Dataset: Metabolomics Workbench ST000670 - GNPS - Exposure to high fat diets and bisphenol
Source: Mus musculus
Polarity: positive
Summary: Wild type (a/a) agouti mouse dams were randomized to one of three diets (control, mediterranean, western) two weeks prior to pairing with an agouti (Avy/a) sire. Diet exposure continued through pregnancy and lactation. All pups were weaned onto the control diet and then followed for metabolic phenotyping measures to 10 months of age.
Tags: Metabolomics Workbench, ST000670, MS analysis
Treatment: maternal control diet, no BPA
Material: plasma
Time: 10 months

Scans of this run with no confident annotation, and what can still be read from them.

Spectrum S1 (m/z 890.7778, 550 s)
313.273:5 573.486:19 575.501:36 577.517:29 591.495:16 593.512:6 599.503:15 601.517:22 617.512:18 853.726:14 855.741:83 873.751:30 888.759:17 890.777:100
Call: Ion formula probably C55H104NO7+.
Peaks: m/z 890.777 C55H104NO7+ precursor; m/z 873.751 C55H101O7+ (NH3 lost); m/z 855.741 C55H99O6+ (H2O + NH3 lost); m/z 617.512 C39H69O5+; m/z 601.517 C39H69O4+; m/z 593.512 C37H69O5+; m/z 591.495 C37H67O5+; m/z 577.517 C37H69O4+; m/z 575.501 C37H67O4+; m/z 573.486 C37H65O4+; m/z 313.273 C19H37O3+

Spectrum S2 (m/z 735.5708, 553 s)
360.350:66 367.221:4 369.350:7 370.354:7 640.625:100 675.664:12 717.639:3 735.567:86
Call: Ion formula probably C49H76NaO3+. This ion alone may not settle the call. Much of the strong signal is not assigned to this ion.

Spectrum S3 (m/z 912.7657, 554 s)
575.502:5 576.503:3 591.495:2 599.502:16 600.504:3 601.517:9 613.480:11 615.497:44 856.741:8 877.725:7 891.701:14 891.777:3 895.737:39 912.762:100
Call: Ion formula probably C57H102NO7+.
Peaks: m/z 912.762 C57H102NO7+ precursor; m/z 895.737 C57H99O7+ (NH3 lost); m/z 877.725 C57H97O6+ (H2O + NH3 lost); m/z 856.741 C54H98NO6+ (C3H4O lost); m/z 615.497 C39H67O5+; m/z 613.480 C39H65O5+; m/z 601.517 C39H69O4+; m/z 599.502 C39H67O4+; m/z 591.495 C37H67O5+; m/z 575.502 C37H67O4+

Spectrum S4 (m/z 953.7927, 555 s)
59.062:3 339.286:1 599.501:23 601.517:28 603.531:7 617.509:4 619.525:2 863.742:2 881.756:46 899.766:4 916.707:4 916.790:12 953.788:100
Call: Ion formula probably C59H105N2O7+. This ion alone may not settle the call.
Peaks: m/z 953.788 C59H105N2O7+ precursor; m/z 899.766 C57H103O7+ (C2H2N2 lost); m/z 881.756 C57H101O6+ (C2H4N2O lost)

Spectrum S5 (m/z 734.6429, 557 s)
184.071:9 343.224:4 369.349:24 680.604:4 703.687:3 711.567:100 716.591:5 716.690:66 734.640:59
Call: Ion formula probably C49H84NO3+. A better scan would help confirm this. Much of the strong signal is not assigned to this ion.

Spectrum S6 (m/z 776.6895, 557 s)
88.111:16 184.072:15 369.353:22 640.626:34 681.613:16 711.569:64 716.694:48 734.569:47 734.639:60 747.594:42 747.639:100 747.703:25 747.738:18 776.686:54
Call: Precursor loses C3H6 to 734.639. By mass alone: 88.111 C5H14N+. Formula: undetermined. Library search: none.

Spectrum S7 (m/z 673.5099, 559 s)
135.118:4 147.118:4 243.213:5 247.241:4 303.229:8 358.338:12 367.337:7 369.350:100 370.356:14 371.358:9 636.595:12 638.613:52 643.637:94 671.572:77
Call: Likely inorganic or metal-containing ion. A better scan would help confirm this.

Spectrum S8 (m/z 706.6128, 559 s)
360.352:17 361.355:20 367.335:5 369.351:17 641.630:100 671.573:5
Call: Composition C47H80NO3+; not identified further. Much of the strong signal is not assigned to this ion.
